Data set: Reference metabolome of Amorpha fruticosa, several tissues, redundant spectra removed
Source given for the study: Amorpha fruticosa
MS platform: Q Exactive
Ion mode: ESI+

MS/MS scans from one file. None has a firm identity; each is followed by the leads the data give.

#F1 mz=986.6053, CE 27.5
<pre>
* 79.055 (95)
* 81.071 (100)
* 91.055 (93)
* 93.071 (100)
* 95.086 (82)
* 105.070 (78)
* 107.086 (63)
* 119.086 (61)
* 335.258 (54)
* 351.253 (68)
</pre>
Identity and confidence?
Small ions: 119.086 C9H11+, 107.086 C8H11+, 105.070 C8H9+, 95.086 C7H11+. No confident formula. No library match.

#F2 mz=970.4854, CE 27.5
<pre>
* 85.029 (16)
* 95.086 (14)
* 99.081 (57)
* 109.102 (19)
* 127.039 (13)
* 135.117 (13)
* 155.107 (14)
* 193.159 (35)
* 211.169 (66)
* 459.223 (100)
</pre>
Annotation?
Small ions: 155.107 C9H15O2+, 135.117 C10H15+, 127.039 C6H7O3+, 109.102 C8H13+, 99.081 C6H11O+. No confident formula. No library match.

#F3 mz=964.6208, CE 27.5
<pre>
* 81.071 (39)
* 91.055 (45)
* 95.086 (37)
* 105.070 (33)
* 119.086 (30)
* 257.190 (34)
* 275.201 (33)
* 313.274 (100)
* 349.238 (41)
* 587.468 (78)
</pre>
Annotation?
Small ions: 119.086 C9H11+, 105.070 C8H9+, 95.086 C7H11+. No confident formula. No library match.

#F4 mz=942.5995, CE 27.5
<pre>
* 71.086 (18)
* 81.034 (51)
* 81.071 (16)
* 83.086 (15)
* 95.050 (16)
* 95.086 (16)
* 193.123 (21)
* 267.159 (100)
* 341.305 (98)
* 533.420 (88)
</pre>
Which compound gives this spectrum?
Small ions: 95.086 C7H11+. No confident formula. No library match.

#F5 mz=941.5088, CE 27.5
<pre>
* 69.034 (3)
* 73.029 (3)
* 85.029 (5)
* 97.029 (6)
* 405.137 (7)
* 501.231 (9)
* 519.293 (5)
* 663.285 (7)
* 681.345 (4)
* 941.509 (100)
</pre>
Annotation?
Main product ions: 663.285 C28H48NaO16+, 501.231 C22H38NaO11+. C46H78NaO18+; most likely C46H78O18 as [M+Na]+. No structure assigned.

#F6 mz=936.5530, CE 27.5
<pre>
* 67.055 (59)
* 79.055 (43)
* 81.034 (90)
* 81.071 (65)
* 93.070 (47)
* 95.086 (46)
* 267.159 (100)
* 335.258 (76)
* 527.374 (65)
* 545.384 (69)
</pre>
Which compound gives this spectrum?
Small ions: 95.086 C7H11+, 93.070 C7H9+. No confident formula. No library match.

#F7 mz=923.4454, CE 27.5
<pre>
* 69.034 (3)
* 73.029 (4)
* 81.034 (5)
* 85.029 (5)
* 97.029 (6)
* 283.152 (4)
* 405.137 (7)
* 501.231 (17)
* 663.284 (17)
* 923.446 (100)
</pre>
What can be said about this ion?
Fragment formulas: 663.284 C28H48NaO16+, 501.231 C22H38NaO11+. C41H72NaO21+; most likely C41H72O21 as [M+Na]+. No structure assigned.

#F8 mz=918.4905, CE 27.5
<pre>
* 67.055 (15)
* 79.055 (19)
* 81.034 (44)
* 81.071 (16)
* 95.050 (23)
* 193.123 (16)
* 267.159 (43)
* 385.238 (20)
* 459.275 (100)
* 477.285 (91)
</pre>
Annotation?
No confident formula. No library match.

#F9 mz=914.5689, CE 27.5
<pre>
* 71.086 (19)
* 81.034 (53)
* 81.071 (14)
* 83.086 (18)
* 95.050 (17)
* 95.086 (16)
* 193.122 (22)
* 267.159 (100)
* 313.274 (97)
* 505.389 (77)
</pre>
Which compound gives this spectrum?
Small ions: 95.086 C7H11+. No confident formula. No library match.

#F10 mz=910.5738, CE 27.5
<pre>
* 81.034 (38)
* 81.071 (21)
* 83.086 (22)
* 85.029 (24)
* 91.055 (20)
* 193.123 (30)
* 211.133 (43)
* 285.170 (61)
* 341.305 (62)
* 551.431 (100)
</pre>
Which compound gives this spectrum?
Main product ions: 551.431 C33H59O6+, 341.305 C21H41O3+, 285.170 C15H25O5+, 211.133 C12H19O3+, 193.123 C12H17O2+, 81.034 C5H5O+. C45H84NO17+; most likely C45H80O17 as [M+NH4]+. No structure assigned.

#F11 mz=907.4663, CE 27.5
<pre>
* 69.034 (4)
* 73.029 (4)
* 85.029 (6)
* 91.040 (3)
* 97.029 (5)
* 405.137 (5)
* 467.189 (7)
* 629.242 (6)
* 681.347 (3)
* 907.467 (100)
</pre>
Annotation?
Fragments: 629.242 C27H42NaO15+, 467.189 C21H32NaO10+, 405.137 C15H26NaO11+, 97.029 C5H5O2+, 85.029 C4H5O2+, 73.029 C3H5O2+. C45H72NaO17+; most likely C45H72O17 as [M+Na]+. No structure assigned.

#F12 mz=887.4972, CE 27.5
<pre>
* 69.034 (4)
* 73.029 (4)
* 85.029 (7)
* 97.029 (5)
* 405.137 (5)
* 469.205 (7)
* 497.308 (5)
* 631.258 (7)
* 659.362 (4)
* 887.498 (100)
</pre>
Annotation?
Main product ions: 631.258 C27H44NaO15+, 469.205 C21H34NaO10+. C43H76NaO17+; most likely C43H76O17 as [M+Na]+. No structure assigned.

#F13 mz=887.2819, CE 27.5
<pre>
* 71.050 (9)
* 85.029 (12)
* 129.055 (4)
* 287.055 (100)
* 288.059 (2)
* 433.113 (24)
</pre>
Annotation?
Fragments: 433.113 C21H21O10+, 287.055 C15H11O6+. [M+H]+ of C39H50O23; a weak lead is Astrasikokioside I, CC1OC(OCC2OC(Oc3c(-c4ccc(O)cc4)oc4cc(OC5OC(C)C(O)C(O)C5O)cc(O)c4c3=O)C(OC3OC(C)C(O)C(O)C3O)C(O)C2O)C(O)C(O)C1O or something close to it. Likely class: Flavonoids.
Structure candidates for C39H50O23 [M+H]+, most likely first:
27% Astrasikokioside I, CC1OC(OCC2OC(Oc3c(-c4ccc(O)cc4)oc4cc(OC5OC(C)C(O)C(O)C5O)cc(O)c4c3=O)C(OC3OC(C)C(O)C(O)C3O)C(O)C2O)C(O)C(O)C1O
7% Kaempferol 3-isorhamninoside-7-rhamnoside, CC1OC(Oc2cc(O)c3c(=O)c(OC4OC(COC5OC(C)C(OC6OC(C)C(O)C(O)C6O)C(O)C5O)C(O)C(O)C4O)c(-c4ccc(O)cc4)oc3c2)C(O)C(O)C1O
4% CC1OC(Oc2cc(O)c3c(=O)c(OC4OC(COC5OC(C)C(O)C(O)C5OC5OC(C)C(O)C(O)C5O)C(O)C(O)C4O)c(-c4ccc(O)cc4)oc3c2)C(O)C(O)C1O
62% other

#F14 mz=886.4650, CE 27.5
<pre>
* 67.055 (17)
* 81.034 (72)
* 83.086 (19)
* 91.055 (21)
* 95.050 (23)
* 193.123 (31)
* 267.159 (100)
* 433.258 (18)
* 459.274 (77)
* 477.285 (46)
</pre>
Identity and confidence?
Small ions: 95.050 C6H7O+, 91.055 C7H7+. Possible markers: 91.055 (benzyl or tropylium). No confident formula. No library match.

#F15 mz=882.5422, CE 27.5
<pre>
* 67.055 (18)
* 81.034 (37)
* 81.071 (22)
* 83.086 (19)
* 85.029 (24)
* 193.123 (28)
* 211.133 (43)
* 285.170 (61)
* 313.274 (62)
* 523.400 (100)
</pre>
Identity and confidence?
Fragments: 523.400 C31H55O6+, 313.274 C19H37O3+, 285.170 C15H25O5+. C43H80NO17+; most likely C43H76O17 as [M+NH4]+. No structure assigned.

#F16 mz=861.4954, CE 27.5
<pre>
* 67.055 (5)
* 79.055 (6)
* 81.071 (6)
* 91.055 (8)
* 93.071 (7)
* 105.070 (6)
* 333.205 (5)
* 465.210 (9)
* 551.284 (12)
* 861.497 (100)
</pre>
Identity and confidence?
Small ions: 105.070 C8H9+. No confident formula. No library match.

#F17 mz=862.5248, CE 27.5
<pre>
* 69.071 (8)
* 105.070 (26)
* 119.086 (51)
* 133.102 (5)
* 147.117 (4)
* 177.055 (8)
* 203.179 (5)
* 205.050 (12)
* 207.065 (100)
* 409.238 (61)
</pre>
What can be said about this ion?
Small ions: 133.102 C10H13+, 119.086 C9H11+, 105.070 C8H9+. No confident formula. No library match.

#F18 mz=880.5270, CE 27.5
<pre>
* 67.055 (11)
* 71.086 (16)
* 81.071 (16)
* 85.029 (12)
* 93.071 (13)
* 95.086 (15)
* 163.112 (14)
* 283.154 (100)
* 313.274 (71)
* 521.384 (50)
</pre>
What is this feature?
Peaks explained: 521.384 C31H53O6+, 313.274 C19H37O3+, 283.154 C15H23O5+. C43H78NO17+; most likely C43H74O17 as [M+NH4]+. No structure assigned.

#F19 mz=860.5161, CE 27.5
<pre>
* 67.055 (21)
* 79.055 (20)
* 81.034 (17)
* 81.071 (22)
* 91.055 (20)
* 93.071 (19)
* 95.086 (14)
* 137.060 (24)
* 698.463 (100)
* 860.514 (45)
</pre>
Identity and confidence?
Neutral losses: C6H10O5 to 698.463. Small ions: 137.060 C8H9O2+. No confident formula. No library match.

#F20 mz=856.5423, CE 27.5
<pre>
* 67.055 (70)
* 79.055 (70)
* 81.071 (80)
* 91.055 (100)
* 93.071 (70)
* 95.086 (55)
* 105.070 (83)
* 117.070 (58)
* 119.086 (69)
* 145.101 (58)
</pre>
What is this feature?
Small ions: 145.101 C11H13+, 119.086 C9H11+, 117.070 C9H9+, 105.070 C8H9+. No confident formula. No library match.

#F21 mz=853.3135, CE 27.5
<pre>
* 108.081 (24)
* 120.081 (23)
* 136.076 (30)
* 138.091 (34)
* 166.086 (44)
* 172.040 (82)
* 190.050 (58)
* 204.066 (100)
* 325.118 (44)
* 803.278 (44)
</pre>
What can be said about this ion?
Small ions: 166.086 C9H12NO2+, 138.091 C8H12NO+, 136.076 C8H10NO+, 120.081 C8H10N+, 108.081 C7H10N+. Possible markers: 136.076 (tyrosine immonium), 120.081 (phenylalanine immonium). No confident formula. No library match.

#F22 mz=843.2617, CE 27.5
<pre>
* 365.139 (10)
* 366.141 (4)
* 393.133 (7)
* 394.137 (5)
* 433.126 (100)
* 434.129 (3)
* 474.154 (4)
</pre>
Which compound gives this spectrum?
Assigned ions: 433.126 C23H22NaO7+, 393.133 C23H21O6+, 365.139 C22H21O5+. Tentative composition C46H44NaO14+.

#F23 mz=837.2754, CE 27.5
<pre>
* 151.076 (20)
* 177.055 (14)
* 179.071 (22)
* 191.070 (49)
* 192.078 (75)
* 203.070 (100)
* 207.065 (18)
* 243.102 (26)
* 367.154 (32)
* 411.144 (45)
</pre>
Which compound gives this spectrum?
Main product ions: 411.144 C23H23O7+, 203.070 C12H11O3+, 191.070 C11H11O3+. Tentative composition C46H45O15+.

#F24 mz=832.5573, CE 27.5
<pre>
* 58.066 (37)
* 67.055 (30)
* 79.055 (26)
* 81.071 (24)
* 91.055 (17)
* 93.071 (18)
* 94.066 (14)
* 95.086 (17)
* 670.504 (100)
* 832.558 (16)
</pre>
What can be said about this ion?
Neutral losses: C6H10O5 to 670.504. Small ions: 95.086 C7H11+, 94.066 C6H8N+. No confident formula. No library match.

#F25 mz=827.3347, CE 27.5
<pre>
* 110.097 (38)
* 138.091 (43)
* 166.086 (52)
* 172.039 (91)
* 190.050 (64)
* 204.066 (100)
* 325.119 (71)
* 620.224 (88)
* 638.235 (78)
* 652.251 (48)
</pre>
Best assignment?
Small ions: 166.086 C9H12NO2+, 138.091 C8H12NO+, 110.097 C7H12N+. No confident formula. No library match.

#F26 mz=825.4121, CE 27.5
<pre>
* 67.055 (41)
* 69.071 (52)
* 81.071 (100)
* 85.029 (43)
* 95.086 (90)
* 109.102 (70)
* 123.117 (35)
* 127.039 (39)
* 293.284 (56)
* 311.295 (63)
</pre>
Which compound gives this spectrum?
Small ions: 127.039 C6H7O3+, 123.117 C9H15+, 109.102 C8H13+. No confident formula. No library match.

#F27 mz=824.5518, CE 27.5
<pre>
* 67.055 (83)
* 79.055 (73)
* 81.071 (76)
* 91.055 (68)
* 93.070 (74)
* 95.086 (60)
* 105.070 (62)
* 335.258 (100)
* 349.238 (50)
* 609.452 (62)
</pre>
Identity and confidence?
Small ions: 105.070 C8H9+, 95.086 C7H11+, 93.070 C7H9+. No confident formula. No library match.

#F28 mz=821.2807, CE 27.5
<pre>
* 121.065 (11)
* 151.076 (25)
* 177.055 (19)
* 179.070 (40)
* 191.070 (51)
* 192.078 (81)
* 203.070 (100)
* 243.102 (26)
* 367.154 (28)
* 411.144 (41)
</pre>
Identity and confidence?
Fragments: 411.144 C23H23O7+, 203.070 C12H11O3+, 191.070 C11H11O3+. Tentative composition C46H45O14+.

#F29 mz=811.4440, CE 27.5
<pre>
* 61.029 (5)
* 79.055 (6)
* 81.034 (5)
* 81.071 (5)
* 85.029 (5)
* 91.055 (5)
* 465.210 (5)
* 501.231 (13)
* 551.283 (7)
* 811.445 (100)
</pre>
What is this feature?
Fragment formulas: 551.283 C27H44NaO10+, 501.231 C22H38NaO11+, 79.055 C6H7+. Tentative composition C40H68NaO15+.

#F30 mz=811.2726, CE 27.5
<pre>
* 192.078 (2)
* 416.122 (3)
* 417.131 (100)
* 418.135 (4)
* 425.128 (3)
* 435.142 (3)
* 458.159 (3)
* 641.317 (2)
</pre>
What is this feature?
Tentative composition C46H44NaO12+.
